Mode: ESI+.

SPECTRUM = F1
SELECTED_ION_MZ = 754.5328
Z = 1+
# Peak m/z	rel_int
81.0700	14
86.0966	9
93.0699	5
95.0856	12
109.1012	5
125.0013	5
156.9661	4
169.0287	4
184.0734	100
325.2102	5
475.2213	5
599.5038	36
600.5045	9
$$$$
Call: Likely formula C42H76NO8P ([M+H]+, ion C42H77NO8P+). (p = 0.87). RT 382 s.
Annotated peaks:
- m/z 599.5038 C39H67O4+
- m/z 184.0734 C5H15NO4P+
- m/z 109.1012 C8H13+
- m/z 95.0856 C7H11+
- m/z 93.0699 C7H9+
- m/z 86.0966 C5H12N+
- m/z 81.0700 C6H9+
Possible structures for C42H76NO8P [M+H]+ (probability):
- CCCCCC=CCC=CCCCCCCCC(=O)OCC(COP(=O)(O)OCCNC)OC(=O)CCCCCCCC=CCC=CCCCCC (0.30)
- CCCCCC=CCC=CCCCCCCCC(=O)OCC(COP(=O)(OC)OCCN)OC(=O)CCCCCCCC=CCC=CCCCCC (in silico) (0.03)
- not listed (0.67)

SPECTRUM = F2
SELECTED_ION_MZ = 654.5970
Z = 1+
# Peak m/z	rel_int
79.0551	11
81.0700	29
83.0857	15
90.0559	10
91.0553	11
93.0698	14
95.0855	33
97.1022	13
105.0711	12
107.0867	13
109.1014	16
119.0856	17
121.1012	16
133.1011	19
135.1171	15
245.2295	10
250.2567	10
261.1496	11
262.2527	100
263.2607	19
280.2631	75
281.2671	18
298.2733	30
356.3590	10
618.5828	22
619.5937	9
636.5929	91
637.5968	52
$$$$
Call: Fragments with one fitting formula: 135.1171 C10H15+, 133.1011 C10H13+, 121.1012 C9H13+, 119.0856 C9H11+, 109.1014 C8H13+, 107.0867 C8H11+, 97.1022 C7H13+, 95.0855 C7H11+, 93.0698 C7H9+, 91.0553 C7H7+, 90.0559 C3H8NO2+, 83.0857 C6H11+, 81.0700 C6H9+, 79.0551 C6H7+. RT 363 s.

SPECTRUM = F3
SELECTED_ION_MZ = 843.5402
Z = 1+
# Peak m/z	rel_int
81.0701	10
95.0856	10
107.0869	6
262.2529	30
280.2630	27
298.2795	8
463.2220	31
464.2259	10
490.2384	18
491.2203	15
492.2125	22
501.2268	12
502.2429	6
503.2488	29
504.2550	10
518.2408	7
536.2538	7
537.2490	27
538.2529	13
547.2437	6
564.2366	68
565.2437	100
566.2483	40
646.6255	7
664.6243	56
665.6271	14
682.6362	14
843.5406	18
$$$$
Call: Fragments with one fitting formula: 95.0856 C7H11+, 81.0701 C6H9+. RT 352 s.

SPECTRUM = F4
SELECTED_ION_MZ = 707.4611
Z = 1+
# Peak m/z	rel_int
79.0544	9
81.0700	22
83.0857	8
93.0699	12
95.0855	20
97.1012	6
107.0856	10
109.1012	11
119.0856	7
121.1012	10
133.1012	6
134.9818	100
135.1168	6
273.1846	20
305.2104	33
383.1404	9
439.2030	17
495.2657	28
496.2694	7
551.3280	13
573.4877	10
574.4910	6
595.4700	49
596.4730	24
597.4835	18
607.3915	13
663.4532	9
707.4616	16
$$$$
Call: Best ion formula, uncertain: C38H69NaO8P+. This scan alone may not settle the call. (p = 0.77). RT 347 s.
Annotated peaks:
- m/z 707.4616 precursor
- m/z 597.4835 C37H66NaO4+
- m/z 273.1846 C18H25O2+
- m/z 135.1168 C10H15+
- m/z 134.9818 CH5NaO4P+
- m/z 133.1012 C10H13+
- m/z 121.1012 C9H13+
- m/z 119.0856 C9H11+
- m/z 109.1012 C8H13+
- m/z 107.0856 C8H11+
- m/z 97.1012 C7H13+
- m/z 95.0855 C7H11+
- m/z 93.0699 C7H9+
- m/z 83.0857 C6H11+
- m/z 81.0700 C6H9+
- m/z 79.0544 C6H7+
Possible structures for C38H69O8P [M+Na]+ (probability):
- CCC=CCC=CCC=CCCCCCCCC(=O)OC(COC(=O)CCCCCCCCCCCCCCC)COP(=O)(O)OC (0.12)
- CCCC=CCC=CCCCCCCCC(=O)OC(COC(=O)CCCCCCCC=CCCCCCCCC)COP(=O)(O)OC (0.04)
- CCC=CCC=CCC=CCCCCCCCCCC(=O)OC(COC(=O)CCCCCCCCCCCCC)COP(=O)(O)OC (0.04)
- not listed (0.80)

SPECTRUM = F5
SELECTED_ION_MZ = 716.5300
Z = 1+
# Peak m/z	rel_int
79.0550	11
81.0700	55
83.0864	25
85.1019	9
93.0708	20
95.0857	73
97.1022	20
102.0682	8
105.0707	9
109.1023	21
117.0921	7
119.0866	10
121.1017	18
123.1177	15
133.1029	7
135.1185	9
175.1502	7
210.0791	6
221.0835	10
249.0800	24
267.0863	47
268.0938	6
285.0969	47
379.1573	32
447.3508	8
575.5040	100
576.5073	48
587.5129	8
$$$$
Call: Fragments with one fitting formula: 123.1177 C9H15+, 121.1017 C9H13+, 119.0866 C9H11+, 117.0921 C6H13O2+, 109.1023 C8H13+, 105.0707 C8H9+, 97.1022 C7H13+, 95.0857 C7H11+, 93.0708 C7H9+, 85.1019 C6H13+, 83.0864 C6H11+, 81.0700 C6H9+, 79.0550 C6H7+. RT 370 s.

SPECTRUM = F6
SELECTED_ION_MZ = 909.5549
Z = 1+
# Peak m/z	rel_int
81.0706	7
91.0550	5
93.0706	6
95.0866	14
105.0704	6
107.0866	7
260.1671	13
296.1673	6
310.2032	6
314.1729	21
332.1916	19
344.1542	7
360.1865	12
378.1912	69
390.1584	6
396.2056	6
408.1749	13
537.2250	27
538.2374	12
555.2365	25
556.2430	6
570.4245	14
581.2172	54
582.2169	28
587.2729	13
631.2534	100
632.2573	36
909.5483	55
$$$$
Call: Best ion formula, uncertain: C55H74N4NaO6+. Another ion of the same compound would help confirm this. (p = 0.64). RT 390 s.
Annotated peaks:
- m/z 909.5483 precursor
- m/z 587.2729 C35H38N3NaO4+•
- m/z 582.2169 C35H31N2NaO5+•
- m/z 581.2172 C34H30N4NaO4+
- m/z 310.2032 C17H28NO4+
- m/z 107.0866 C8H11+
- m/z 105.0704 C8H9+
- m/z 95.0866 C7H11+
- m/z 93.0706 C7H9+
- m/z 91.0550 C7H7+
- m/z 81.0706 C6H9+

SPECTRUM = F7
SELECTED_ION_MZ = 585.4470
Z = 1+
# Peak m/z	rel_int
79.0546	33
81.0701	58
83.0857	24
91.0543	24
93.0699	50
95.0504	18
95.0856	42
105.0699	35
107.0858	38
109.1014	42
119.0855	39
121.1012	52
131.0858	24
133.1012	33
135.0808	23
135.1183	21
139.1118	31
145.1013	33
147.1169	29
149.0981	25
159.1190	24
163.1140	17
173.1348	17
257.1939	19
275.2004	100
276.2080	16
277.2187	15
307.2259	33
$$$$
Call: Best ion formula, uncertain: C37H61O5+. RT 384 s.
Annotated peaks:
- m/z 307.2259 C19H31O3+
- m/z 276.2080 C18H28O2+•
- m/z 275.2004 C18H27O2+
- m/z 147.1169 C11H15+
- m/z 145.1013 C11H13+
- m/z 139.1118 C9H15O+
- m/z 135.0808 C9H11O+
- m/z 133.1012 C10H13+
- m/z 131.0858 C10H11+
- m/z 121.1012 C9H13+
- m/z 119.0855 C9H11+
- m/z 109.1014 C8H13+
- m/z 107.0858 C8H11+
- m/z 105.0699 C8H9+
- m/z 95.0856 C7H11+
- m/z 93.0699 C7H9+
- m/z 91.0543 C7H7+
- m/z 83.0857 C6H11+
- m/z 81.0701 C6H9+
- m/z 79.0546 C6H7+

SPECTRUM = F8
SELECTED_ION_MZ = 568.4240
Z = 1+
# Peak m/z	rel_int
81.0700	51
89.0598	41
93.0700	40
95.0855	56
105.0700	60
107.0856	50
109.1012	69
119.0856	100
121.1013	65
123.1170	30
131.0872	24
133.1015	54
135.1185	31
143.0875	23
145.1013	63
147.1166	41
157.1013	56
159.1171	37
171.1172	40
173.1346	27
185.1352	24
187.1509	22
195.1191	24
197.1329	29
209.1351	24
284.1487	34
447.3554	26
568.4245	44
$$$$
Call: Best ion formula, uncertain: C40H55O2+. What was isolated is the M+1 isotope of that ion. (p = 0.55). RT 355 s.

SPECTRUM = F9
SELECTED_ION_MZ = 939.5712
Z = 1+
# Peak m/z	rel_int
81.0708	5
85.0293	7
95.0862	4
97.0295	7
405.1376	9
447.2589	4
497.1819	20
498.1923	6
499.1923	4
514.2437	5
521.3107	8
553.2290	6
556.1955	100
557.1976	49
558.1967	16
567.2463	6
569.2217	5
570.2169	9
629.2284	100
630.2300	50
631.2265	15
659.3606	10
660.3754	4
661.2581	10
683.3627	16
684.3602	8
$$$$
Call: Fragments with one fitting formula: 97.0295 C5H5O2+, 85.0293 C4H5O2+, 81.0708 C6H9+. RT 406 s.

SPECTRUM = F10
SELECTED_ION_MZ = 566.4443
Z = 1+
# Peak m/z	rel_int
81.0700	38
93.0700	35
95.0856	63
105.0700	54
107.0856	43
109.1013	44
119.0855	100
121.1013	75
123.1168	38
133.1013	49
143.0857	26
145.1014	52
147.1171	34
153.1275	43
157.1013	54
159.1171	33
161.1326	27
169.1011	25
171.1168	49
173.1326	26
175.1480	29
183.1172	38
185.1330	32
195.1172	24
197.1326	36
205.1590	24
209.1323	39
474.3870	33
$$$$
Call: Fragments with one fitting formula: 173.1326 C13H17+, 171.1168 C13H15+, 169.1011 C13H13+, 161.1326 C12H17+, 159.1171 C12H15+, 157.1013 C12H13+, 147.1171 C11H15+, 145.1014 C11H13+, 143.0857 C11H11+, 133.1013 C10H13+, 123.1168 C9H15+, 121.1013 C9H13+, 119.0855 C9H11+, 109.1013 C8H13+, 107.0856 C8H11+, 105.0700 C8H9+, 95.0856 C7H11+, 93.0700 C7H9+, 81.0700 C6H9+. Ranked ion formulas (unconfirmed): C33H60NO6+ 0.25. RT 414 s.

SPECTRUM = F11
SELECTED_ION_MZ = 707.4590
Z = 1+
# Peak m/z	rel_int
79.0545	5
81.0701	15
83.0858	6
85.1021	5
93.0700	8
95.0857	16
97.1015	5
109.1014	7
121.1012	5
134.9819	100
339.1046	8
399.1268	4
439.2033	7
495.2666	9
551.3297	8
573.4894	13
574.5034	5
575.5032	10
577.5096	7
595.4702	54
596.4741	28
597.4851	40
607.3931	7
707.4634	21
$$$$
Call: Best ion formula, uncertain: C38H69NaO8P+. This scan alone may not settle the call. (p = 0.57). RT 375 s.
Annotated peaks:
- m/z 707.4634 precursor
- m/z 597.4851 C37H66NaO4+
- m/z 134.9819 CH5NaO4P+
- m/z 121.1012 C9H13+
- m/z 109.1014 C8H13+
- m/z 97.1015 C7H13+
- m/z 95.0857 C7H11+
- m/z 93.0700 C7H9+
- m/z 85.1021 C6H13+
- m/z 83.0858 C6H11+
- m/z 81.0701 C6H9+
- m/z 79.0545 C6H7+
Possible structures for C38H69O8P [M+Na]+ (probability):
- CCC=CCC=CCC=CCCCCCCCC(=O)OC(COC(=O)CCCCCCCCCCCCCCC)COP(=O)(O)OC (0.09)
- CCCC=CCC=CCCCCCCCC(=O)OC(COC(=O)CCCCCCCC=CCCCCCCCC)COP(=O)(O)OC (0.03)
- CCC=CCC=CCC=CCCCCCCCCCC(=O)OC(COC(=O)CCCCCCCCCCCCC)COP(=O)(O)OC (0.03)
- not listed (0.85)

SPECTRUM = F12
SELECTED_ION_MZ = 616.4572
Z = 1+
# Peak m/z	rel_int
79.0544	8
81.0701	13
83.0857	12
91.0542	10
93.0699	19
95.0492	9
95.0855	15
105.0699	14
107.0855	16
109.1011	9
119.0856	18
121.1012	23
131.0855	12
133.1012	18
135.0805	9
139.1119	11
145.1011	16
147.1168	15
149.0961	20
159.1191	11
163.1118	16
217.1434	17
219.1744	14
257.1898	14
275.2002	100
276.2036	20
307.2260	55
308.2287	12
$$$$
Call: Ranked ion formulas (unconfirmed): C37H62NO6+ 0.57. If C37H62NO6+: fragments: 307.2260 C19H31O3+, 275.2002 C18H27O2+, 257.1898 C18H25O+, 219.1744 C15H23O+, 217.1434 C11H21O4+, 163.1118 C11H15O+, 149.0961 C10H13O+, 147.1168 C11H15+, 145.1011 C11H13+, 139.1119 C9H15O+, 135.0805 C9H11O+, 133.1012 C10H13+, 131.0855 C10H11+, 121.1012 C9H13+, 119.0856 C9H11+, 109.1011 C8H13+, 107.0855 C8H11+, 105.0699 C8H9+, 95.0855 C7H11+, 95.0492 C6H7O+, 93.0699 C7H9+, 91.0542 C7H7+, 83.0857 C6H11+, 81.0701 C6H9+, 79.0544 C6H7+. RT 354 s.

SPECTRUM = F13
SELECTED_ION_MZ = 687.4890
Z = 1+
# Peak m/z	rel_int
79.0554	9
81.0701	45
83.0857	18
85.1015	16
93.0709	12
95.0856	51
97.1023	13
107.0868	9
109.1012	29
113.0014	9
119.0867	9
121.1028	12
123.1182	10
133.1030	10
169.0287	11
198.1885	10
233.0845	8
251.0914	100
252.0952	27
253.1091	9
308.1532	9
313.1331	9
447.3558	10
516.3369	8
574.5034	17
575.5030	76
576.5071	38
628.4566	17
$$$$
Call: Fragments with one fitting formula: 109.1012 C8H13+, 97.1023 C7H13+, 95.0856 C7H11+, 93.0709 C7H9+, 85.1015 C6H13+, 83.0857 C6H11+, 81.0701 C6H9+, 79.0554 C6H7+. RT 370 s.

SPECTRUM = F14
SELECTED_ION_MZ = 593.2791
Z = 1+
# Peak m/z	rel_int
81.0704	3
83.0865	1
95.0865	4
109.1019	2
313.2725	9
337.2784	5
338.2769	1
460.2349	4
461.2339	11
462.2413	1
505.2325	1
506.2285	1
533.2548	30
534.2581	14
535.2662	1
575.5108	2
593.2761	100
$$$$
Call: Best ion formula, uncertain: C35H37N4O5+. This scan alone may not settle the call. (p = 0.62). RT 413 s.
Annotated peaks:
- m/z 593.2761 precursor
- m/z 533.2548 C33H33N4O3+ (loss of C2H4O2)
- m/z 461.2339 C30H29N4O+
- m/z 460.2349 C28H32N2O4+•
- m/z 109.1019 C8H13+
- m/z 95.0865 C7H11+
- m/z 83.0865 C6H11+
- m/z 81.0704 C6H9+

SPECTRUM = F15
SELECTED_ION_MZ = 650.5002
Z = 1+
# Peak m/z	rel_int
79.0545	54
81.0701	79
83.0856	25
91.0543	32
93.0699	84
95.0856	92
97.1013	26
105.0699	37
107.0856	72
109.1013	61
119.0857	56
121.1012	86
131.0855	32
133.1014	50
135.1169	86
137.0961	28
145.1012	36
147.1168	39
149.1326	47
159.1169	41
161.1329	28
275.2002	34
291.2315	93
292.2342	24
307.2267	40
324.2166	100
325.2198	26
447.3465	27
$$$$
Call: Ranked ion formulas (unconfirmed): C38H68NO7+ 0.51. If C38H68NO7+: peaks explained: 447.3465 C28H47O4+, 324.2166 C18H30NO4+, 307.2267 C19H31O3+, 291.2315 C19H31O2+, 275.2002 C18H27O2+, 161.1329 C12H17+, 159.1169 C12H15+, 149.1326 C11H17+, 147.1168 C11H15+, 145.1012 C11H13+, 137.0961 C9H13O+, 135.1169 C10H15+, 133.1014 C10H13+, 131.0855 C10H11+, 121.1012 C9H13+, 119.0857 C9H11+, 109.1013 C8H13+, 107.0856 C8H11+, 105.0699 C8H9+, 97.1013 C7H13+, 95.0856 C7H11+, 93.0699 C7H9+, 91.0543 C7H7+, 83.0856 C6H11+, 81.0701 C6H9+, 79.0545 C6H7+. RT 350 s.

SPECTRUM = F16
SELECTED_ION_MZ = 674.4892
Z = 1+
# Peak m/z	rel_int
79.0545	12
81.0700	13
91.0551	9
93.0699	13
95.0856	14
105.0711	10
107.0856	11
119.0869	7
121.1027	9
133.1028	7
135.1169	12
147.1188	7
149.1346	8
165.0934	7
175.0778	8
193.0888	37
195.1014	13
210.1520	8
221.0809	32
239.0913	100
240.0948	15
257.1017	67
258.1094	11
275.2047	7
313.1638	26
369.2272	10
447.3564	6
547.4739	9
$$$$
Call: Fragments with one fitting formula: 135.1169 C10H15+, 107.0856 C8H11+, 95.0856 C7H11+, 93.0699 C7H9+, 91.0551 C7H7+, 81.0700 C6H9+, 79.0545 C6H7+. RT 362 s.

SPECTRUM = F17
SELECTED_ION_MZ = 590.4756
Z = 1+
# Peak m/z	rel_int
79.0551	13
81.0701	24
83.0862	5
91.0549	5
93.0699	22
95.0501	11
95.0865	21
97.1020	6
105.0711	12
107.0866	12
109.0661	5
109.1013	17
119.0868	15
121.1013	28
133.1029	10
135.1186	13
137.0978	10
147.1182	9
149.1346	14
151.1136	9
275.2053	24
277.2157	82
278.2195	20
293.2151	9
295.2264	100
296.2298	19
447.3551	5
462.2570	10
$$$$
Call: Likely formula C36H60O5 ([M+NH4]+, ion C36H64NO5+). This scan alone may not settle the call. (p = 0.82). RT 373 s.
Annotated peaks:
- m/z 295.2264 C18H31O3+
- m/z 277.2157 C18H29O2+
- m/z 121.1013 C9H13+
- m/z 109.1013 C8H13+
- m/z 107.0866 C8H11+
- m/z 97.1020 C7H13+
- m/z 95.0865 C7H11+
- m/z 95.0501 C6H7O+
- m/z 93.0699 C7H9+
- m/z 91.0549 C7H7+
- m/z 83.0862 C6H11+
- m/z 81.0701 C6H9+
- m/z 79.0551 C6H7+

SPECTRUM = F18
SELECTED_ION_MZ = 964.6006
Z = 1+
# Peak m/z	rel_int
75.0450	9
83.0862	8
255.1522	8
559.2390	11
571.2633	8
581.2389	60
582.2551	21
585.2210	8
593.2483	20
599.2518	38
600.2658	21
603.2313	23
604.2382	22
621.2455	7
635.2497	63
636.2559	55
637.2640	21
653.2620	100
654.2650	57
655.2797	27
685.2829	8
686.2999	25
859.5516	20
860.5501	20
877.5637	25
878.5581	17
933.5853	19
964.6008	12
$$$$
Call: Fragments with one fitting formula: 83.0862 C6H11+, 75.0450 C3H7O2+. RT 376 s.

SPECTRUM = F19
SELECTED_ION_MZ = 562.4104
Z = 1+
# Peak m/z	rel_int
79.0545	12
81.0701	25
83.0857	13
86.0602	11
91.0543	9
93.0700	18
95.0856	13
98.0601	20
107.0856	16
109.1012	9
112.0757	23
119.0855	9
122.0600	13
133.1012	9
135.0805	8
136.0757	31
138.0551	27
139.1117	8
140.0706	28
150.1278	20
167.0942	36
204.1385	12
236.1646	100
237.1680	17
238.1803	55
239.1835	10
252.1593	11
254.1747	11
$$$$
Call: Best ion formula, uncertain: C33H56NO6+. (p = 0.76). RT 350 s.
Annotated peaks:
- m/z 254.1747 C14H24NO3+
- m/z 252.1593 C14H22NO3+
- m/z 238.1803 C14H24NO2+
- m/z 236.1646 C14H22NO2+
- m/z 204.1385 C13H18NO+
- m/z 167.0942 C9H13NO2+•
- m/z 150.1278 C10H16N+
- m/z 140.0706 C7H10NO2+
- m/z 139.1117 C9H15O+
- m/z 138.0551 C7H8NO2+
- m/z 136.0757 C8H10NO+
- m/z 135.0805 C9H11O+
- m/z 133.1012 C10H13+
- m/z 122.0600 C7H8NO+
- m/z 119.0855 C9H11+
- m/z 112.0757 C6H10NO+
- m/z 109.1012 C8H13+
- m/z 107.0856 C8H11+
- m/z 98.0601 C5H8NO+
- m/z 95.0856 C7H11+
- m/z 93.0700 C7H9+
- m/z 91.0543 C7H7+
- m/z 86.0602 C4H8NO+
- m/z 83.0857 C6H11+
- m/z 81.0701 C6H9+
- m/z 79.0545 C6H7+

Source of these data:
Organism or sample type: Zea mays
MS platform: Q-Exactive
Preparation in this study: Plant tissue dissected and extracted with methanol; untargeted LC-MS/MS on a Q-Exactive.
Treatment: untreated control
Material: corn plant tissue
Extract: methanol
Data set: Corn-Bacillus Interaction V
Keywords: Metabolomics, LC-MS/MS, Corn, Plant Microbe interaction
